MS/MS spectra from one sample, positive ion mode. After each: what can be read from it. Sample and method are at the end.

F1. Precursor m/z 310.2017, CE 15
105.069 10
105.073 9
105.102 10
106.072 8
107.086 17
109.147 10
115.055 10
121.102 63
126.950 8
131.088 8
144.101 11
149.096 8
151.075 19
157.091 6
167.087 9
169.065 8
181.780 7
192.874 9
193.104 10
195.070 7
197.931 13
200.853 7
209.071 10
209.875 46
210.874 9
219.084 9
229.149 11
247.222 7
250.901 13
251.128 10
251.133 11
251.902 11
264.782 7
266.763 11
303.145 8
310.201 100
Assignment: Tentative composition C17H28NO4+. Eluted at 357 s.

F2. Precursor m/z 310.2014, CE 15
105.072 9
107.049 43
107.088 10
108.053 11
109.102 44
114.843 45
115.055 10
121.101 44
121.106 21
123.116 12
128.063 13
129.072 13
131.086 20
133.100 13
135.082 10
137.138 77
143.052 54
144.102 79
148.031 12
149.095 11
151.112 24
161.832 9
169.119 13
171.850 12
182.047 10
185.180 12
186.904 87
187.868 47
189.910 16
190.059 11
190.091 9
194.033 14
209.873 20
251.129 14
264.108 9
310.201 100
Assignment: Tentative composition C17H28NO4+. This scan alone may not settle the call. Some main peaks are unassigned, so the spectrum may be mixed. Eluted at 390 s.

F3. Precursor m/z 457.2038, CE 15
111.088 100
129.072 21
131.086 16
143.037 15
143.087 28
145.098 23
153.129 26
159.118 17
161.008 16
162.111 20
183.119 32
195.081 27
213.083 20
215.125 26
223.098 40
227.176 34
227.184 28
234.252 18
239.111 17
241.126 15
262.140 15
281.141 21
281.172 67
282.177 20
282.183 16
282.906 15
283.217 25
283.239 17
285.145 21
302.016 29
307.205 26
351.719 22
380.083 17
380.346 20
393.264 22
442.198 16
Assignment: Losses from the precursor: C6H8O6 to 281.172. Small ions: 159.118 C12H15+, 143.087 C11H11+, 131.086 C10H11+. Formula: undetermined. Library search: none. Eluted at 396 s.

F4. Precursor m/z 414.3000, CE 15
105.070 69 C8H9+
107.086 47 C8H11+
119.087 49 C9H11+
129.901 18
131.085 42 C10H11+
133.102 61 C10H13+
135.118 18 C10H15+
143.087 29
145.102 42 C11H13+
147.118 47 C11H15+
149.096 22 C10H13O+
149.133 35 C11H17+
157.100 20 C12H13+
159.117 63 C12H15+
161.133 22 C12H17+
163.112 18 C11H15O+
173.138 18
174.135 20
175.149 21 C13H19+
179.141 40
185.133 26 C14H17+
189.164 37 C14H21+
201.164 61 C15H21+
211.149 29 C16H19+
213.170 22
215.181 67 C16H23+ (C10H17NO3 lost)
231.176 17 C16H23O+ (C10H17NO2 lost)
239.178 16 C18H23+ (C8H17NO3 lost)
243.179 16
243.212 22 C18H27+ (C8H13NO3 lost)
284.301 65
321.255 40
322.259 26
339.268 70 C24H35O+ (C2H5NO2 lost)
340.271 20
414.298 100 precursor
Assignment: Likely Glycoursodeoxycholic acid, CC(CCC(=O)NCC(=O)O)C1CCC2C3C(O)CC4CC(O)CCC4(C)C3CCC12C or a close isomer (C26H43NO5, [M+H-2H2O]+). Estimated probability 0.86. Eluted at 419 s.
Candidates, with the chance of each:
- Glycoursodeoxycholic acid, CC(CCC(=O)NCC(=O)O)C1CCC2C3C(O)CC4CC(O)CCC4(C)C3CCC12C as [M+H-2H2O]+ 44%
- glycodeoxycholic acid, CC(CCC(=O)NCC(=O)O)C1CCC2C3CCC4CC(O)CCC4(C)C3CC(O)C12C as [M+H-2H2O]+ 9%
- Glycohyodeoxycholic acid, CC(CCC(=O)NCC(=O)O)C1CCC2C3CC(O)C4CC(O)CCC4(C)C3CCC12C as [M+H-2H2O]+ 6%
- CC(CCC(=O)NCC(=O)O)C1CCC2C3CC=C4CC(O)CCC4(C)C3CCC12C as [M+H-H2O]+ 5%
- something else 36%

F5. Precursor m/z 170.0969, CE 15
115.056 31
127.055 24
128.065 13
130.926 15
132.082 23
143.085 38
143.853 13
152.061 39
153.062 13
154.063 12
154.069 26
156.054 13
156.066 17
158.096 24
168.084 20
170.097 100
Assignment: The ion is C12H12N+. Eluted at 577 s.

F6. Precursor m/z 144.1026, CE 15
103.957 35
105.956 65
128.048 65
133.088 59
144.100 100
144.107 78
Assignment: Tentative composition C7H14NO2+. This scan alone may not settle the call. Some main peaks are unassigned, so the spectrum may be mixed. Eluted at 593 s.

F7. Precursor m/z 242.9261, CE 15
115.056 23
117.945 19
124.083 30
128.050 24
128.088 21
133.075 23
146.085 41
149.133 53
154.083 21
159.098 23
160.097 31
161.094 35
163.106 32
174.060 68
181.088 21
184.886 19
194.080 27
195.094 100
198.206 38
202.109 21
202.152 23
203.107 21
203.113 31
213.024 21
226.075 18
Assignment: Formula: undetermined. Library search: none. Eluted at 597 s.

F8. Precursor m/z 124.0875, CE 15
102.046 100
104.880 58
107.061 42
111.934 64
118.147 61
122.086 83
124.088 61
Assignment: The ion is C6H10N3+. This scan alone may not settle the call. Some main peaks are unassigned, so the spectrum may be mixed. Eluted at 603 s.

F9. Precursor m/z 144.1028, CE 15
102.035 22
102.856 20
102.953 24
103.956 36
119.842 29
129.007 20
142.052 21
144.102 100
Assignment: Tentative composition C7H14NO2+. This scan alone may not settle the call. Eluted at 655 s.

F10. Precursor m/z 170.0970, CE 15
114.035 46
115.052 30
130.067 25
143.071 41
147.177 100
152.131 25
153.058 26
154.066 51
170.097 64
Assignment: The ion is C12H12N+. This scan alone may not settle the call. Eluted at 656 s.

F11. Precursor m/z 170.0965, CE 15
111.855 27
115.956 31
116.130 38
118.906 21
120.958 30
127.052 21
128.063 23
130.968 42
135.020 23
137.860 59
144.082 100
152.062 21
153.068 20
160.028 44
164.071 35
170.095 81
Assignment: The ion is C12H12N+. This scan alone may not settle the call. Some main peaks are unassigned, so the spectrum may be mixed. Eluted at 672 s.

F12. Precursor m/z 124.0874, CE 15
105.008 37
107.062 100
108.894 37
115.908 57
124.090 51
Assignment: Tentative composition C6H10N3+. Eluted at 683 s.

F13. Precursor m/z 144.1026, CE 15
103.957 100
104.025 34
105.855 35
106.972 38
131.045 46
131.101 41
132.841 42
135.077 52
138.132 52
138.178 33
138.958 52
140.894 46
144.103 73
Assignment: Tentative composition C7H14NO2+. This scan alone may not settle the call. Some main peaks are unassigned, so the spectrum may be mixed. Eluted at 695 s.

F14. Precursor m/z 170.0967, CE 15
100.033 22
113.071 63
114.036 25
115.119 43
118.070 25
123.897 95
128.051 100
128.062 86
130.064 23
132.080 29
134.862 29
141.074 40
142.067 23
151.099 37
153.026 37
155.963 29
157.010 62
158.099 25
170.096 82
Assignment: Tentative composition C12H12N+. This scan alone may not settle the call. Some main peaks are unassigned, so the spectrum may be mixed. Eluted at 708 s.

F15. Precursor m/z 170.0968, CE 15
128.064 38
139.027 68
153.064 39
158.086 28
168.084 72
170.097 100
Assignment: Tentative composition C12H12N+. Some main peaks are unassigned, so the spectrum may be mixed. Eluted at 728 s.

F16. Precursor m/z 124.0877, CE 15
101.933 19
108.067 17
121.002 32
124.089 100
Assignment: Tentative composition C6H10N3+. This scan alone may not settle the call. Eluted at 735 s.

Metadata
Acquired on: Waters SYNAPT G2-S
